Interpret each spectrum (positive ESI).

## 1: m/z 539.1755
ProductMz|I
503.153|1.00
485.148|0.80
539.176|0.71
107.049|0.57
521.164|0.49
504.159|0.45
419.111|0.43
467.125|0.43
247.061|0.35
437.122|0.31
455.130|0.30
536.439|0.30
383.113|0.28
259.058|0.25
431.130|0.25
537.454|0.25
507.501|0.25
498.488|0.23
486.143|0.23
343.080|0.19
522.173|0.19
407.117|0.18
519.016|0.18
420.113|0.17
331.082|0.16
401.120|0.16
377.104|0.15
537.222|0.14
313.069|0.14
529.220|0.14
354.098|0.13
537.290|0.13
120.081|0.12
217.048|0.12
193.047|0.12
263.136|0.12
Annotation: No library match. Formula: undetermined. Losses from the precursor: H2O to 521.164, 2 H2O to 503.153. Low-mass fragments fit 120.081 C8H10N+, 107.049 C7H7O+. Observed at 3.2 min.

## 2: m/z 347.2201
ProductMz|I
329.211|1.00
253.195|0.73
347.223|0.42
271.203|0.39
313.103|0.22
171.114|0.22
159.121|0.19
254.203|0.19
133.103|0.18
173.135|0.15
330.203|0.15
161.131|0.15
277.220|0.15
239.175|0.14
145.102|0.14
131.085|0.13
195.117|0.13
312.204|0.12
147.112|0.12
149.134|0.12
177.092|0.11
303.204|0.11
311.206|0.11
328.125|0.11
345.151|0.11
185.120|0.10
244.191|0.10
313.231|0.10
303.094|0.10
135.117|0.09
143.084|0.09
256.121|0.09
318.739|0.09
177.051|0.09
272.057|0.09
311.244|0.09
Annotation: Ion formula probably C21H31O4+. Observed at 3.3 min.

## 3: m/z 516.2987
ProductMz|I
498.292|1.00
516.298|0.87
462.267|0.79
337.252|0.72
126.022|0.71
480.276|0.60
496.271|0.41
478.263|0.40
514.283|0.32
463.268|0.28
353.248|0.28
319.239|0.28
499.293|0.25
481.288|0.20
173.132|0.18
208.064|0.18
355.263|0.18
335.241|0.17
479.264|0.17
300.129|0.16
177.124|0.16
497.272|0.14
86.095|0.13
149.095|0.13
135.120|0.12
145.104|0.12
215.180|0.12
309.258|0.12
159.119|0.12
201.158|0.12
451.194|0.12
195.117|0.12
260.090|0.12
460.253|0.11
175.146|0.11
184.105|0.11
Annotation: C26H46NO7S+; most likely C26H45NO7S as [M+H]+. No structure assigned. Observed at 3.3 min.

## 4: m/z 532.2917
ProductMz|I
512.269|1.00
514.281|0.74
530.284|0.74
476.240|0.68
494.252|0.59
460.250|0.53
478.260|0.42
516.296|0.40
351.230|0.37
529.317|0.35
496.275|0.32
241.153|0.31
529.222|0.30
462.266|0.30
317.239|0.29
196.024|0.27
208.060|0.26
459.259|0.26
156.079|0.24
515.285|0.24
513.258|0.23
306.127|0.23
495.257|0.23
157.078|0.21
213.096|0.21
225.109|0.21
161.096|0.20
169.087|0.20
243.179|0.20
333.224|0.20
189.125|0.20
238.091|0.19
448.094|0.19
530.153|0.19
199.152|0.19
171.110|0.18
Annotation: Ion formula probably C26H46NO8S+. A better scan would help confirm this. Observed at 3.3 min.

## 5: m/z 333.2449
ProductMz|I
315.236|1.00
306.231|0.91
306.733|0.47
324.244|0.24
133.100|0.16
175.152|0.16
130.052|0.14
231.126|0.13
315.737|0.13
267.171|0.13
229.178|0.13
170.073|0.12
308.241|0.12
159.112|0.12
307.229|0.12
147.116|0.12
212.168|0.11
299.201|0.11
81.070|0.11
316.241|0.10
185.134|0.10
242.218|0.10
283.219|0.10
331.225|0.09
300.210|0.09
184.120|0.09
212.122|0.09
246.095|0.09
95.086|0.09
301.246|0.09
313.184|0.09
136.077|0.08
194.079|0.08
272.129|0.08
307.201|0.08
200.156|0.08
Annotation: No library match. Formula: undetermined. Low-mass fragments fit 81.070 C6H9+. Observed at 3.3 min.

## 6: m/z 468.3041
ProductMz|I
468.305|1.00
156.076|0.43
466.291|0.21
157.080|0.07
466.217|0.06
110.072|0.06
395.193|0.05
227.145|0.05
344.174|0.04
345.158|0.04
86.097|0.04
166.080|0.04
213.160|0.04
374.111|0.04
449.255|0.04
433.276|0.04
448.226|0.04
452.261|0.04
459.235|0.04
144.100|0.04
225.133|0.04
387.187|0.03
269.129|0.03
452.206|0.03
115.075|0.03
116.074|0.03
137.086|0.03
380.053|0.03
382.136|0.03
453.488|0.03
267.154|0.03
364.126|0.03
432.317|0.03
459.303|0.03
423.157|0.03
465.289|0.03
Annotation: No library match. Formula: undetermined. Low-mass fragments fit 156.076 C6H10N3O2+, 115.075 C6H11O2+. Observed at 3.3 min.

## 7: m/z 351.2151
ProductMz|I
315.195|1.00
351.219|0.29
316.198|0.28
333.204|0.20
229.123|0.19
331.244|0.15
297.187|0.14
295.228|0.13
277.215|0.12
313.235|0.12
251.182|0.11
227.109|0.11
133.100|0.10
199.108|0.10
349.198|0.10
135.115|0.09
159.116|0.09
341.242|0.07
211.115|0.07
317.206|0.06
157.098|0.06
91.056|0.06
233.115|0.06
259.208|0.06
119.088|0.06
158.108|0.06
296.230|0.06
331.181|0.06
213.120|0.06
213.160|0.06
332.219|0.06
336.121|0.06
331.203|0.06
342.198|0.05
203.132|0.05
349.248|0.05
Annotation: Ion formula probably C20H31O5+. Observed at 3.3 min.

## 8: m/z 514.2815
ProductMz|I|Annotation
478.261|1.00|C26H40NO5S+ (2 H2O lost)
460.251|0.97|C26H38NO4S+ (3 H2O lost)
335.234|0.53|
514.281|0.43|C26H44NO7S+ precursor
496.269|0.39|
126.022|0.31|C2H8NO3S+
208.062|0.27|
479.261|0.22|
336.244|0.21|C24H32O+•
497.277|0.15|
353.246|0.14|C24H33O2+
461.251|0.13|
512.292|0.13|
211.141|0.10|
462.250|0.08|C22H40NO7S+ (C4H4 lost)
159.117|0.08|C12H15+
237.162|0.08|
498.267|0.08|
270.193|0.08|
209.131|0.07|C16H17+
261.162|0.07|
317.219|0.07|
84.081|0.07|C5H10N+
143.081|0.06|
275.178|0.06|C21H23+
205.100|0.06|C16H13+
173.131|0.06|C13H17+
480.267|0.06|
209.069|0.06|
478.180|0.06|
511.287|0.06|
494.247|0.06|
511.737|0.06|
321.110|0.06|
267.146|0.06|
215.144|0.05|
Annotation: C26H44NO7S+; most likely C26H43NO7S as [M+H]+. No structure assigned. Class: Steroids and steroid derivatives. (p = 0.84). Observed at 3.4 min.
Structure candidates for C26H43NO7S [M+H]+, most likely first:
7-oxo-taurodeoxycholate, CC(CCC(=O)NCCS(=O)(=O)O)C1CCC2C3C(=O)CC4CC(O)CCC4(C)C3CC(O)C12C 0.16
not listed 0.84

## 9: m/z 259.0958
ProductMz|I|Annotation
123.043|1.00|C7H7O2+
259.098|0.38|C15H15O4+ precursor
149.063|0.27|
246.121|0.22|
81.068|0.15|
131.048|0.14|C9H7O+
207.789|0.12|
242.201|0.11|
211.160|0.11|
181.078|0.10|
172.129|0.10|
256.245|0.10|
124.046|0.09|
162.063|0.09|
217.110|0.09|
93.070|0.09|C7H9+
166.130|0.09|
219.103|0.08|
133.097|0.08|
106.036|0.08|
108.089|0.08|
83.087|0.07|
137.058|0.07|
184.987|0.07|
216.157|0.07|
222.092|0.07|
255.045|0.07|
229.192|0.07|
233.184|0.07|
175.118|0.07|
239.163|0.06|
248.205|0.06|
Annotation: Ion formula probably C15H15O4+. (p = 0.84). Observed at 3.4 min.

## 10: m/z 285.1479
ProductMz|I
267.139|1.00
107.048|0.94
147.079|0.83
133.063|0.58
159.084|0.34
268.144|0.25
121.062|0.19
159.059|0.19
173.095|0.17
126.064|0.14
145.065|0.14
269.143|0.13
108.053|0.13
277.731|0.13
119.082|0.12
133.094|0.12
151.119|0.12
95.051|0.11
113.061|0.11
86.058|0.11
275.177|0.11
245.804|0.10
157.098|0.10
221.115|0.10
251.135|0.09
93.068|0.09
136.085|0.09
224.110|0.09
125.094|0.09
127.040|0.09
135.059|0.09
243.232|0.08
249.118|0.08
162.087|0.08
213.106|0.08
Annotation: Composition C18H21O3+; not identified further. Much of the strong signal is not assigned to this ion. Observed at 3.4 min.

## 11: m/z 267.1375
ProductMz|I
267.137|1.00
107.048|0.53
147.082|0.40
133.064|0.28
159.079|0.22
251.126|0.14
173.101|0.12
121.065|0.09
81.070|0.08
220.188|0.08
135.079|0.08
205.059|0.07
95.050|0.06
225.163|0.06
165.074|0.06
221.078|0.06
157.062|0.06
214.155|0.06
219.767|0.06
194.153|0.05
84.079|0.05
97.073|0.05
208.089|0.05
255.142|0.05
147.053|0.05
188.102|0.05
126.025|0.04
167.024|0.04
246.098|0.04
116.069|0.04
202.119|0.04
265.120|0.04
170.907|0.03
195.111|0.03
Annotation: Composition C18H19O2+; not identified further. Observed at 3.4 min.

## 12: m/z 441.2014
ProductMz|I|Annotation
177.054|1.00|C10H9O3+
441.199|0.52|C24H29N2O6+ precursor
265.153|0.45|C14H21N2O3+
145.029|0.36|
439.282|0.08|
178.057|0.07|
382.267|0.06|
249.130|0.06|
291.141|0.05|
321.180|0.05|C17H25N2O4+
311.191|0.04|
439.229|0.04|
179.088|0.04|
117.032|0.04|
307.208|0.04|
410.653|0.03|
422.237|0.03|
423.285|0.03|
424.287|0.03|
124.074|0.03|
177.019|0.03|
128.069|0.03|
179.063|0.03|
210.123|0.03|
335.082|0.03|
130.078|0.03|
431.668|0.03|
238.033|0.03|
261.903|0.03|
325.207|0.03|
397.224|0.03|
404.239|0.03|
197.997|0.03|
298.136|0.03|
375.220|0.03|
122.021|0.03|
Annotation: Likely Diferuloyl putrescine, COc1cc(C=CC(=O)NCCCCNC(=O)C=Cc2ccc(O)c(OC)c2)ccc1O or a close isomer (C24H28N2O6, [M+H]+). Class: Cinnamic acids and derivatives. (p = 0.75). Observed at 3.4 min.
Structure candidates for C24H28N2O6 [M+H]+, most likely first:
Diferuloyl putrescine, COc1cc(C=CC(=O)NCCCCNC(=O)C=Cc2ccc(O)c(OC)c2)ccc1O 0.43
COc1ccc(C=CC(=O)NCCCCNC(=O)C=Cc2ccc(OC)c(O)c2)cc1O 0.14
COc1cc(C=CC(=O)NCCCCNC(=O)C=Cc2cccc(O)c2OC)ccc1O 0.03
not listed 0.40

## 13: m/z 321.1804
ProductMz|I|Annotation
321.179|1.00|C17H25N2O4+ precursor
168.101|0.59|C9H14NO2+
303.169|0.42|C17H23N2O3+ (H2O lost)
196.097|0.29|
178.085|0.25|
150.090|0.23|
293.186|0.19|C16H25N2O3+ (CO lost)
126.089|0.16|
83.087|0.14|
136.076|0.14|C8H10NO+
108.081|0.11|C7H10N+
275.176|0.10|
169.106|0.07|
233.165|0.05|C14H21N2O+ (C3H4O3 lost)
197.098|0.05|
193.072|0.04|
304.173|0.04|
285.160|0.04|C17H21N2O2+ (2 H2O lost)
122.096|0.04|C8H12N+
209.131|0.03|
276.170|0.03|
294.189|0.03|
193.210|0.03|
201.073|0.03|
308.050|0.03|
84.077|0.03|
134.924|0.03|
139.028|0.03|
150.057|0.03|
200.107|0.02|C13H14NO+
310.119|0.02|
205.120|0.02|
237.179|0.02|
287.149|0.02|
313.113|0.02|
319.666|0.02|
Annotation: C17H25N2O4+; most likely C17H24N2O4 as [M+H]+. No structure assigned. (p = 0.89). Observed at 3.4 min.

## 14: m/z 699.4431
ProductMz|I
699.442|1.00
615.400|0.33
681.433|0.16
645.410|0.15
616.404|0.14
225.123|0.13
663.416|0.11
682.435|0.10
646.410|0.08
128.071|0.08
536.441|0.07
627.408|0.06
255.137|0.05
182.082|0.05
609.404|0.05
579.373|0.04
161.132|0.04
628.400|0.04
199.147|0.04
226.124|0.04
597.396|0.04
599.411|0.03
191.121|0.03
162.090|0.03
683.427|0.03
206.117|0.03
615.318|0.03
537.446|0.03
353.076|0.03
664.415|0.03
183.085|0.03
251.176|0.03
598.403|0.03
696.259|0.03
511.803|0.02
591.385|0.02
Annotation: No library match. Formula: undetermined. Losses from the precursor: H2O to 681.433, 3 H2O to 645.410. Low-mass fragments fit 161.132 C12H17+. Observed at 3.4 min.

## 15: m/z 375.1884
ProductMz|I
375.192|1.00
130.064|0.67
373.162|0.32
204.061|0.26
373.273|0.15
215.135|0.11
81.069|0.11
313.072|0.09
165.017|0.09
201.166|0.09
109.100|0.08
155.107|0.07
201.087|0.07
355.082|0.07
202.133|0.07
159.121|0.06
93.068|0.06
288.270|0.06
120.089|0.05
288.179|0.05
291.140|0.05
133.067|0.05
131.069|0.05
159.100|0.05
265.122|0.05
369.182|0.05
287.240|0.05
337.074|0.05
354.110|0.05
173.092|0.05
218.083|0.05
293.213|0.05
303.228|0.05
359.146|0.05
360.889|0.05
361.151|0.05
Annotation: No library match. Formula: undetermined. Low-mass fragments fit 173.092 C7H13N2O3+, 130.064 C9H8N+. Observed at 3.4 min.

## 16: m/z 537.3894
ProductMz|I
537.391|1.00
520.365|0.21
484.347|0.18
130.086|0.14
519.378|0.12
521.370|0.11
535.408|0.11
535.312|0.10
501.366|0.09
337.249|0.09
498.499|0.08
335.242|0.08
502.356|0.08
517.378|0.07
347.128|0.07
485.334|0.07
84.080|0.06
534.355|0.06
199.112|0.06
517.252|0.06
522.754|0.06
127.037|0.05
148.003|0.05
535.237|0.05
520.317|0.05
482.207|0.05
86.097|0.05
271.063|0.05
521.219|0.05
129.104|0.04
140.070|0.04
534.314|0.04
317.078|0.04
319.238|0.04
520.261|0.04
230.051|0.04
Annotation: Ion formula probably C30H53N2O6+. Observed at 3.4 min.

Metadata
Organism or sample type: Mus musculus
MS platform: Bruker impact HD (Q-TOF)
Sample: material: feces; time: embryonic day 17.5
Data set: Maternal and fetal metabolites during MIA (mouse) Streptomycin/control E17.5
Accession: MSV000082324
